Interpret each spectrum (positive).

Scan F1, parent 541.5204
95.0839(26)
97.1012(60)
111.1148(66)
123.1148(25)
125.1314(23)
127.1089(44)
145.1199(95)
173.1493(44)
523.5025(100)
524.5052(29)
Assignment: Ion formula probably C34H69O4+. Much of the strong signal is not assigned to this ion. Retention 1150 s.

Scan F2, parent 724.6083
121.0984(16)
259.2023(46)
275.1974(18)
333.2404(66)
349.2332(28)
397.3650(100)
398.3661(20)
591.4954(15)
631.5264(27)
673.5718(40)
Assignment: No confident match or formula. Retention 1153 s.

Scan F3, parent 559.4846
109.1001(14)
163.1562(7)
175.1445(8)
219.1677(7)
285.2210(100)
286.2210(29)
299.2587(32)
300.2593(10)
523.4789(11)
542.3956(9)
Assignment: Small ions: 109.1001 C8H13+. Tentative formulas, best first: C35H63N2O3+, score 0.36. Retention 1152 s.

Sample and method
Species: Euphorbia segetalis
Instrument: Maxis II q-TOF
Preparation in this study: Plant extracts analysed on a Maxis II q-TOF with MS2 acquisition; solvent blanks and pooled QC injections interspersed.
Data set: Various plant parts
